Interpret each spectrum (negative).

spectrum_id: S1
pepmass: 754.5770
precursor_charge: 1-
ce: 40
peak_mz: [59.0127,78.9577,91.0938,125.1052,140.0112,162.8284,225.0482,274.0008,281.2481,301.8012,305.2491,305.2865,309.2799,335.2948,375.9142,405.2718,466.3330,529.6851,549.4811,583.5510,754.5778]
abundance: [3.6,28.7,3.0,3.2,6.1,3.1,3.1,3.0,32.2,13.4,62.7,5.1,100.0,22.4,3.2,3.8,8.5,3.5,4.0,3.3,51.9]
ann: [null,null,null,null,"C2H7NO4P-",null,null,null,"C18H33O2-",null,"C20H33O2-",null,"C20H37O2-","C22H39O2-",null,null,null,null,null,null,"C43H81NO7P- (precursor)"]
Result: A weak lead: PE O-38:3, C43H82NO7P, [M-H]-. Retention 423 s.

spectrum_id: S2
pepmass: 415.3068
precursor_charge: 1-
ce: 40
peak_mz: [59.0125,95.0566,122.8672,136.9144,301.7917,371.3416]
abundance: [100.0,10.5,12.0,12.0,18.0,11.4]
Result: Ion formula probably C23H43O6-. This scan alone may not settle the call. Retention 423 s.

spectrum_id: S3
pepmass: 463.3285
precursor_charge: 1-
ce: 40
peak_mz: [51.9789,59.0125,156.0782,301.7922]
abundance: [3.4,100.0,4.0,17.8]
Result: Ion formula probably C24H47O8-. Retention 423 s.

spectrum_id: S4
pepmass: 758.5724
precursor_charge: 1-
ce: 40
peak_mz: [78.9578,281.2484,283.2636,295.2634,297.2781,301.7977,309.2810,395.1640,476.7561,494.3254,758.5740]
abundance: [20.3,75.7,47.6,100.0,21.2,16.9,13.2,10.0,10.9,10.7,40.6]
ann: [null,"C18H33O2-","C18H35O2-","C19H35O2-",null,null,null,null,null,"C24H49NO7P-","C42H81NO8P- (precursor)"]
Result: C42H81NO8P-; most likely C42H82NO8P as [M-H]-. No structure assigned. Likely class: Glycerophospholipids. Retention 424 s.

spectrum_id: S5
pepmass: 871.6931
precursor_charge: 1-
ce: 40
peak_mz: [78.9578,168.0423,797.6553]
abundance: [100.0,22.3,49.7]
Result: C49H96N2O8P-; most likely C47H93N2O6P as [M+CH3COO]-. No structure assigned. Retention 424 s.

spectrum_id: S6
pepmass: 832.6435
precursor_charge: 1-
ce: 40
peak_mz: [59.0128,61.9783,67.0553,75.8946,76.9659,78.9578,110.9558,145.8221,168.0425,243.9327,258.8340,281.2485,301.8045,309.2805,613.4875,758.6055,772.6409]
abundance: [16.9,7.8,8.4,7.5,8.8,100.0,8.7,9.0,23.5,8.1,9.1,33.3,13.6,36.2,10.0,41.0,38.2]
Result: The ion is C46H91NO9P-. This scan alone may not settle the call. Retention 424 s.

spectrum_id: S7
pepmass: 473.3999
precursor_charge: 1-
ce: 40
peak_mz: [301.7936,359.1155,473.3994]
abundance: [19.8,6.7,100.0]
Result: Ion formula probably C31H53O3-. This scan alone may not settle the call. Retention 425 s.

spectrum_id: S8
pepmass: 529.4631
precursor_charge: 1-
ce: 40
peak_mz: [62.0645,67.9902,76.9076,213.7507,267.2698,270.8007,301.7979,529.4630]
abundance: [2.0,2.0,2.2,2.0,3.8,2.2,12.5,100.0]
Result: Ion formula probably C35H61O3-. This scan alone may not settle the call. Retention 425 s.

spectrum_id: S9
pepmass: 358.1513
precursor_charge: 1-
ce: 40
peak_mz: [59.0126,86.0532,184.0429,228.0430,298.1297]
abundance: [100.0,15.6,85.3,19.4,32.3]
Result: Ion formula probably C16H24NO8-. Retention 426 s.

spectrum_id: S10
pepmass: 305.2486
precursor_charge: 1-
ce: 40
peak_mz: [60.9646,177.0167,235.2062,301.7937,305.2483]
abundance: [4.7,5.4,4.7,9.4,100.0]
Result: The ion is C20H33O2-. This scan alone may not settle the call. Retention 427 s.

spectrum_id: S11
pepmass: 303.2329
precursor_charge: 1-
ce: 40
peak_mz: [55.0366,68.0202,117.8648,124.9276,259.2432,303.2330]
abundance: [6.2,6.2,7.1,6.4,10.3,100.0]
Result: Ion formula probably C20H31O2-. This scan alone may not settle the call. Retention 428 s.

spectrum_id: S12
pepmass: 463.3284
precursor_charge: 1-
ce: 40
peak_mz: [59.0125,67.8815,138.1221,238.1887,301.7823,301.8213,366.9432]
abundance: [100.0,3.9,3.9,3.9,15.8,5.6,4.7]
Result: Ion formula probably C24H47O8-. This scan alone may not settle the call. Retention 428 s.

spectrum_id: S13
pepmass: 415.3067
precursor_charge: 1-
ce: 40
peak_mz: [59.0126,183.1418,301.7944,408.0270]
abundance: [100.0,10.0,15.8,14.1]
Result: Ion formula probably C23H43O6-. This scan alone may not settle the call. Retention 428 s.

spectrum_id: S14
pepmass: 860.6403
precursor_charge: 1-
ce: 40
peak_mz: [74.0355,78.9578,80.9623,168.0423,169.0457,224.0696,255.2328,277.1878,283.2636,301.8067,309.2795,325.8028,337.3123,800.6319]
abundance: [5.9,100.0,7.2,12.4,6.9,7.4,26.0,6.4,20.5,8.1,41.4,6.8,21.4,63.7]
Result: The ion is C47H91NO10P-. Retention 429 s.

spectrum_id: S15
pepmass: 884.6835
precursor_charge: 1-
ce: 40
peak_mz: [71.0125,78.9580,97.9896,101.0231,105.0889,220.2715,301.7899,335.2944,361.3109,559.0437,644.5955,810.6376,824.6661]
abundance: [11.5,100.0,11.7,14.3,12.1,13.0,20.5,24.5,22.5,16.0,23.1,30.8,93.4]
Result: The ion is C50H94NO11-. Retention 429 s.

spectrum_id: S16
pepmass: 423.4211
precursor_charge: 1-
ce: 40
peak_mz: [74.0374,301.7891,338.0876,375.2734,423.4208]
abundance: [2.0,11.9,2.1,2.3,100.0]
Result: Ion formula probably C28H55O2-. Retention 429 s.

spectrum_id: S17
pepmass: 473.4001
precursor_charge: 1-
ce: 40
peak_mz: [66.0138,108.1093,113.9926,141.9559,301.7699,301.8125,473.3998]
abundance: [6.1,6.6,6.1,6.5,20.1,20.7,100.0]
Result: Ion formula probably C31H53O3-. This scan alone may not settle the call. Retention 430 s.

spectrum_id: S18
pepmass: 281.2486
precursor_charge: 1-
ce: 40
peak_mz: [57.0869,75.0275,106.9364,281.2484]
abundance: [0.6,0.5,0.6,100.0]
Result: Ion formula probably C18H33O2-. This scan alone may not settle the call. Retention 430 s.

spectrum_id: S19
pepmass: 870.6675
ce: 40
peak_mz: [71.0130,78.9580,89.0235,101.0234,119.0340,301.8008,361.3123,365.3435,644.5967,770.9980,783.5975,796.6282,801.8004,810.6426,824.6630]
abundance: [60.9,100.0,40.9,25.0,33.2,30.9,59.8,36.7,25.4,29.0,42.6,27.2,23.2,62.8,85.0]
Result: Ion formula probably C49H92NO11-. Retention 431 s.

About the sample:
Organism: Homo sapiens; Rickettsia parkeri
Instrument: Thermo Q Exactive HF hybrid Orbitrap
Strain: A549
Time: 4 days
Material: A549 cells
Treatment: Rickettsia parkeri infection
Data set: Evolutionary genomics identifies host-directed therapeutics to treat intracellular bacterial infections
